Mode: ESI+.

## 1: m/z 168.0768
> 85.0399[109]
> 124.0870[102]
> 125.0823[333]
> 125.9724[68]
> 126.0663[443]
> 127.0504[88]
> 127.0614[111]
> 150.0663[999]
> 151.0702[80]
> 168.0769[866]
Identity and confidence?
C7H10N3O2+; most likely C7H9N3O2 as [M+H]+. No structure assigned. Confidence 0.86. It comes off at 5.9 min.
Peaks: 85.0399 C3H5N2O+ | 124.0870 C6H10N3+ | 126.0663 C5H8N3O+ | 127.0504 C5H7N2O2+ | 150.0663 C7H8N3O+ | 168.0769 precursor

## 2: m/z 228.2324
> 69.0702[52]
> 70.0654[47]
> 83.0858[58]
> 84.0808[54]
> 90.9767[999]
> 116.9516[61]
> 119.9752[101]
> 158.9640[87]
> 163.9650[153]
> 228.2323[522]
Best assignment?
Ion formula probably C14H30NO+. A better scan would help confirm this. Some main peaks are unassigned, so the spectrum may be mixed. It comes off at 5.1 min.

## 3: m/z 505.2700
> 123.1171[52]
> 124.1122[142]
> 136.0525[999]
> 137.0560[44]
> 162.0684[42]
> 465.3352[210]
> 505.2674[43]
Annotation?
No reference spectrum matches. Formula candidates: C30H37N2O5+ (71% of fragment height). Small ions: 124.1122 C8H14N+, 123.1171 C9H15+. It comes off at 5.0 min.

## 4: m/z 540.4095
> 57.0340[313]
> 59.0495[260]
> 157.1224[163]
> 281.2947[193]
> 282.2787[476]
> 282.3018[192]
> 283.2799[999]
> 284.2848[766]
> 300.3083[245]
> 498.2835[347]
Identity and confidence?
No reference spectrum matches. Formula: undetermined. Small ions: 59.0495 C3H7O+, 57.0340 C3H5O+. It comes off at 5.4 min.

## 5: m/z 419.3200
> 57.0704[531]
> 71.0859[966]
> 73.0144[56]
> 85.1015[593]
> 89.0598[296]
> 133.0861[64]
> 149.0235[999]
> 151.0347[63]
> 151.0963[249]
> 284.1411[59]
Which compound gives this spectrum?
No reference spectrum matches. Formula candidates: C23H47O4S+ (83% of fragment height). Small ions: 89.0598 C4H9O2+, 85.1015 C6H13+, 71.0859 C5H11+, 57.0704 C4H9+. Often a marker: 89.0598 (polyethylene glycol unit); isomers are possible. It comes off at 5.9 min.

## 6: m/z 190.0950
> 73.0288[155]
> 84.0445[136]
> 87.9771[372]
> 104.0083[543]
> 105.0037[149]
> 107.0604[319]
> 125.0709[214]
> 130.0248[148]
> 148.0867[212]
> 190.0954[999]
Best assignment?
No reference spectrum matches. Formula: undetermined. Small ions: 148.0867 C8H10N3+, 107.0604 C6H7N2+, 84.0445 C4H6NO+. Often a marker: 84.0445 (glutamate or glutamine fragment); isomers are possible. It comes off at 5.3 min.

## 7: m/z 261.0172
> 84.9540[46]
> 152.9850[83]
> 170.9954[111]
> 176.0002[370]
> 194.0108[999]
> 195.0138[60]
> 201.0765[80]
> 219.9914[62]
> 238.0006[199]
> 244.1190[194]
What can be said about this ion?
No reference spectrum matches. Formula candidates: C8H9N2O6S+ (60% of fragment height); C11H6ClN4O2+ (60% of fragment height). It comes off at 6.2 min.

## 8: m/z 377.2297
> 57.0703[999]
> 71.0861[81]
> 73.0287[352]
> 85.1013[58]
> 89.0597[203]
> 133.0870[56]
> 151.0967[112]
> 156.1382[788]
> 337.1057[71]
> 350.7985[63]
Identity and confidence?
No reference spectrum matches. Formula candidates: C17H33N2O7+ (82% of fragment height). Small ions: 133.0870 C6H13O3+, 89.0597 C4H9O2+, 85.1013 C6H13+, 73.0287 C3H5O2+, 71.0861 C5H11+, 57.0703 C4H9+. Often a marker: 89.0597 (polyethylene glycol unit); isomers are possible. It comes off at 6.2 min.

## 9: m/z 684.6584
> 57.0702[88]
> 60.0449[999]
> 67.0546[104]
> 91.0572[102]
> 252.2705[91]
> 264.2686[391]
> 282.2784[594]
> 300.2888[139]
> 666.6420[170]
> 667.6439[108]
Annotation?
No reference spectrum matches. Formula: undetermined. Small ions: 67.0546 C5H7+, 60.0449 C2H6NO+, 57.0702 C4H9+. It comes off at 6.2 min.

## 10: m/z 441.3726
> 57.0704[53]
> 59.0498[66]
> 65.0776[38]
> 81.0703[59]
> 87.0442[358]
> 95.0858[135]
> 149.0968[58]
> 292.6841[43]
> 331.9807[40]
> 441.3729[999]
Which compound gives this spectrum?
Ion formula probably C30H49O2+. Confidence 0.60. It comes off at 5.6 min.
Peaks: 57.0704 C4H9+ | 59.0498 C3H7O+ | 81.0703 C6H9+ | 87.0442 C4H7O2+ | 95.0858 C7H11+ | 149.0968 C10H13O+ | 441.3729 precursor

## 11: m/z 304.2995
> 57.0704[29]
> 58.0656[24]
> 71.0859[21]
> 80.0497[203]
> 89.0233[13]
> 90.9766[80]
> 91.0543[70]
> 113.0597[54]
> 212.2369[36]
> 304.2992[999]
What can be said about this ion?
[M]+ of C21H38N; a weak lead is Benzododecinium, CCCCCCCCCCCC[N+](C)(C)Cc1ccccc1 or something close to it. Confidence 0.51. It comes off at 5.3 min.
Peaks: 57.0704 C4H9+ | 58.0656 C3H8N+ | 71.0859 C5H11+ | 80.0497 C5H6N+ | 91.0543 C7H7+ | 212.2369 C14H30N+ | 304.2992 precursor
Candidates for C21H38N [M]+, with the chance of each: Benzododecinium, CCCCCCCCCCCC[N+](C)(C)Cc1ccccc1 51% | Cetylpyridinium, CCCCCCCCCCCCCCCC[n+]1ccccc1 10% | not listed 39%

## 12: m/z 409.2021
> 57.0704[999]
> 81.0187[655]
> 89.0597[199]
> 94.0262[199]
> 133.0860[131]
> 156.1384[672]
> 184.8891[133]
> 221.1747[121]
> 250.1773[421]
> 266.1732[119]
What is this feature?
Ion formula probably C18H37N2O2S3+. A better scan would help confirm this. It comes off at 5.2 min.

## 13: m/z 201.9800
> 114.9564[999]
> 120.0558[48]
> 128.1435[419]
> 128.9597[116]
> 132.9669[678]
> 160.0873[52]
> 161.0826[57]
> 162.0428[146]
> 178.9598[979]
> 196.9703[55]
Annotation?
Likely inorganic or metal-containing ion. Confidence 0.80. It comes off at 5.9 min.

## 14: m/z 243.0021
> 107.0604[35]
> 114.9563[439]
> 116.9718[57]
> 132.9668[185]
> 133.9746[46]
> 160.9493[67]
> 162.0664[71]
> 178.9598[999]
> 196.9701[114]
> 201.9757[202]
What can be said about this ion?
Likely inorganic or metal-containing ion. Confidence 0.80. It comes off at 5.9 min.

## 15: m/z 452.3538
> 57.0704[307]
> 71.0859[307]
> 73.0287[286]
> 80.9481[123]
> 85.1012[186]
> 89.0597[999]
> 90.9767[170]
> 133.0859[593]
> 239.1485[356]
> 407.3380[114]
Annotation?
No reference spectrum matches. Formula: undetermined. Small ions: 89.0597 C4H9O2+, 85.1012 C6H13+, 73.0287 C3H5O2+, 71.0859 C5H11+, 57.0704 C4H9+. Often a marker: 89.0597 (polyethylene glycol unit); isomers are possible. It comes off at 5.0 min.

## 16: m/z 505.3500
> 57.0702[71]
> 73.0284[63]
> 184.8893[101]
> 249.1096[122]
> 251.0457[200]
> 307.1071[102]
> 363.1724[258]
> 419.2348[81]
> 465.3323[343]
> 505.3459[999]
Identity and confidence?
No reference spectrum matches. Formula: undetermined. Small ions: 73.0284 C3H5O2+, 57.0702 C4H9+. It comes off at 5.5 min.

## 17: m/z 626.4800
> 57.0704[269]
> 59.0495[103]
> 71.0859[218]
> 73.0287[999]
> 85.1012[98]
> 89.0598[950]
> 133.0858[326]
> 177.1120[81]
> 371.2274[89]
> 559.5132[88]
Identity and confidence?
Ion formula probably C32H68NO10+. Confidence 0.61. It comes off at 5.5 min.
Peaks: 57.0704 C4H9+ | 59.0495 C3H7O+ | 71.0859 C5H11+ | 73.0287 C3H5O2+ | 85.1012 C6H13+ | 89.0598 C4H9O2+ | 133.0858 C6H13O3+ | 177.1120 C8H17O4+ | 371.2274 C16H35O9+
Candidates for C32H64O10 [M+NH4]+, with the chance of each: CCCCCCCCCCCCCCCC(=O)OCCOCCOCCOCCOCCOCCOCCOCCO 8% | CCCCCCCCCCCCCOCCOCCOCCOCCOCCOCCOCCOCCC(=O)OCC 5% | not listed 87%

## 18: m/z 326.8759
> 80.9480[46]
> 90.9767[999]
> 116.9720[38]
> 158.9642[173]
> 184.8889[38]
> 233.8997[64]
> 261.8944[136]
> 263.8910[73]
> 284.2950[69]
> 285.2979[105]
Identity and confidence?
Likely inorganic or metal-containing ion. Confidence 0.80. It comes off at 5.4 min.

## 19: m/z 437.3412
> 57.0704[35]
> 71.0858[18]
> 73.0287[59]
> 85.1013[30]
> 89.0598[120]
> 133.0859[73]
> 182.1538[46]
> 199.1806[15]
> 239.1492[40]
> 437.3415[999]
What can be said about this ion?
Ion formula probably C28H46NaO2+. This ion alone may not settle the call. Confidence 0.63. It comes off at 5.6 min.
Peaks: 57.0704 C4H9+ | 71.0858 C5H11+ | 73.0287 C3H5O2+ | 85.1013 C6H13+ | 437.3415 precursor

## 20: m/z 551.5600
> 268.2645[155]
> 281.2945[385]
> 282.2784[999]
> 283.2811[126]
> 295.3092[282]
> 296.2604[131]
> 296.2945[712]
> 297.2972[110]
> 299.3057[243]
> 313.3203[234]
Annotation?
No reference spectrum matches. Formula candidates: C34H71N4O+ (74% of fragment height). It comes off at 6.2 min.

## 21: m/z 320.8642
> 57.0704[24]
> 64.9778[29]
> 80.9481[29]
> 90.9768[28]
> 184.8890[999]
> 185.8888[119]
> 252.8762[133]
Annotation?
Likely inorganic or metal-containing ion. Confidence 0.80. It comes off at 5.3 min.

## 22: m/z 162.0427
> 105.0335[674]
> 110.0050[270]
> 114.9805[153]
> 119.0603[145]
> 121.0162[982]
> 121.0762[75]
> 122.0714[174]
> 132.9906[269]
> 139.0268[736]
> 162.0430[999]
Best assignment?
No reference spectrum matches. Formula: undetermined. It comes off at 6.0 min.

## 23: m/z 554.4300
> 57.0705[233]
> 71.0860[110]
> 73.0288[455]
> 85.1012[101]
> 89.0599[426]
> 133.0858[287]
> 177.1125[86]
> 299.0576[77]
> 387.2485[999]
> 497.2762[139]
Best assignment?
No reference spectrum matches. Formula: undetermined. Small ions: 89.0599 C4H9O2+, 85.1012 C6H13+, 73.0288 C3H5O2+, 71.0860 C5H11+, 57.0705 C4H9+. Often a marker: 89.0599 (polyethylene glycol unit); isomers are possible. It comes off at 5.5 min.

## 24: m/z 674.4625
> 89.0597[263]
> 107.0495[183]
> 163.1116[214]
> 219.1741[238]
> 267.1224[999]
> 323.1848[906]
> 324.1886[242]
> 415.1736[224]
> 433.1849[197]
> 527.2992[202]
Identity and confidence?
[M+NH4]+ of C39H60O8, probably CC(C)(C)c1cc(CCC(=O)OCC(CO)(CO)COC(=O)CCc2cc(C(C)(C)C)c(O)c(C(C)(C)C)c2)cc(C(C)(C)C)c1O. Likely class: Benzene and substituted derivatives. Confidence 0.74. It comes off at 5.1 min.
Peaks: 107.0495 C7H7O+ hydroxybenzyl | 163.1116 C11H15O+ | 219.1741 C15H23O+ (piece *Cc1cc(C(C)(C)C)c(O)c(C(C)(C)C)c1) | 267.1224 C14H19O5+ | 323.1848 C18H27O5+ | 433.1849 C23H29O8+
Candidates for C39H60O8 [M+NH4]+, with the chance of each: CC(C)(C)c1cc(CCC(=O)OCC(CO)(CO)COC(=O)CCc2cc(C(C)(C)C)c(O)c(C(C)(C)C)c2)cc(C(C)(C)C)c1O 74% | not listed 26%

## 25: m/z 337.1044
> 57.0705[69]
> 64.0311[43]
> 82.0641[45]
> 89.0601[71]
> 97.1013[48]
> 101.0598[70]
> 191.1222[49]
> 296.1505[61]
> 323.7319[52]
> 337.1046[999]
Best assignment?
Ion formula probably C18H18NaO5+. A better scan would help confirm this. Confidence 0.86. It comes off at 6.0 min.
Peaks: 57.0705 C4H9+ | 64.0311 C5H4+• | 97.1013 C7H13+ | 101.0598 C5H9O2+ | 337.1046 precursor

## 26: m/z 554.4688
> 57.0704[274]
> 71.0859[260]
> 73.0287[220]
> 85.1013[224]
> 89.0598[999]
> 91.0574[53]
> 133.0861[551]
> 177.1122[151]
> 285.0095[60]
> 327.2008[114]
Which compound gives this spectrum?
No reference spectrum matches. Formula: undetermined. Small ions: 89.0598 C4H9O2+, 85.1013 C6H13+, 73.0287 C3H5O2+, 71.0859 C5H11+, 57.0704 C4H9+. Often a marker: 89.0598 (polyethylene glycol unit); isomers are possible. It comes off at 5.3 min.

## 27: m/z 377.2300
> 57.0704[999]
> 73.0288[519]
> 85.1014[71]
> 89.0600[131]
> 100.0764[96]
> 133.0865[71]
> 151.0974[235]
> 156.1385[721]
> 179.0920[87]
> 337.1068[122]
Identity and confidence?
Ion formula probably C22H33O5+. This spectrum alone may not be enough to confirm it. Confidence 0.58. It comes off at 5.8 min.
Peaks: 57.0704 C4H9+ | 73.0288 C3H5O2+ | 85.1014 C6H13+ | 151.0974 C6H15O4+ | 179.0920 C7H15O5+

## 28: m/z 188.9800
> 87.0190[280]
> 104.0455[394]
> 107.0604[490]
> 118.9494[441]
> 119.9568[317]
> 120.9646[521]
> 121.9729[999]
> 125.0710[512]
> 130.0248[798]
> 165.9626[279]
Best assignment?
Likely inorganic or metal-containing ion. Confidence 0.80. It comes off at 5.9 min.

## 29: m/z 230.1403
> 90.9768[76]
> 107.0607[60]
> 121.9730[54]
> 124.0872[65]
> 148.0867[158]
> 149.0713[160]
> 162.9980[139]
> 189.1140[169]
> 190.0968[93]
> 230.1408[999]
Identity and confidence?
Ion formula probably C12H16N5+. It comes off at 5.0 min.

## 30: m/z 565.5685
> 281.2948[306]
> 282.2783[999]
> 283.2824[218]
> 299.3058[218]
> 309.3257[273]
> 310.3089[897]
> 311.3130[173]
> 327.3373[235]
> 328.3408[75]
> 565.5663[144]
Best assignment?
Likely N-[2-(hexadecanoylamino)ethyl]octadecanamide, CCCCCCCCCCCCCCCCCC(=O)NCCNC(=O)CCCCCCCCCCCCCCC or a close isomer (C36H72N2O2, [M+H]+). Likely class: Fatty Acyls. Confidence 0.73. It comes off at 6.0 min.
Peaks: 281.2948 C18H37N2+ | 282.2783 C18H36NO+ | 299.3058 C18H39N2O+ | 309.3257 C20H41N2+ | 310.3089 C20H40NO+ | 327.3373 C20H43N2O+ | 565.5663 precursor
Candidates for C36H72N2O2 [M+H]+, with the chance of each: N-[2-(hexadecanoylamino)ethyl]octadecanamide, CCCCCCCCCCCCCCCCCC(=O)NCCNC(=O)CCCCCCCCCCCCCCC 73% | not listed 27%

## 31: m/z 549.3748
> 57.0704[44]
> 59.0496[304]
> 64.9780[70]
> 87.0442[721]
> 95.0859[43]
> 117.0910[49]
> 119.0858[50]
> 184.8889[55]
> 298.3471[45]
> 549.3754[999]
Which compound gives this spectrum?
Ion formula probably C30H54NaO7+. It comes off at 5.4 min.
Peaks: 57.0704 C4H9+ | 59.0496 C3H7O+ | 87.0442 C4H7O2+ | 95.0859 C7H11+ | 117.0910 C6H13O2+ | 119.0858 C9H11+ | 549.3754 precursor

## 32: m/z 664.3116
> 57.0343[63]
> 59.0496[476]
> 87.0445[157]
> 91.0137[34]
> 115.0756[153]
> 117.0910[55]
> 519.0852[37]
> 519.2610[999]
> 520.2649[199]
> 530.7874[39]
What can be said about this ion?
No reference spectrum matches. Formula candidates: C37H46NO10+ (71% of fragment height). Small ions: 87.0445 C4H7O2+, 59.0496 C3H7O+, 57.0343 C3H5O+. It comes off at 5.5 min.

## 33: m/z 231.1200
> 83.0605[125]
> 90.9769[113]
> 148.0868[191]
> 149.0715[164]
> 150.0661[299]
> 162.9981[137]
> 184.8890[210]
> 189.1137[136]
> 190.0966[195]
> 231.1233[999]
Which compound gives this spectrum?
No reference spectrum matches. Formula: undetermined. Small ions: 148.0868 C8H10N3+, 83.0605 C4H7N2+. It comes off at 5.4 min.

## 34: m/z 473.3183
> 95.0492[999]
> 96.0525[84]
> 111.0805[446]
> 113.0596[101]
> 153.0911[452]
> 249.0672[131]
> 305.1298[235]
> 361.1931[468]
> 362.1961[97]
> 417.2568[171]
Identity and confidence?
Ion formula C29H46O3P+; adduct and structure open. A better scan would help confirm this. It comes off at 5.7 min.

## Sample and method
Instrument: Q Exactive
Run type: blank
Method: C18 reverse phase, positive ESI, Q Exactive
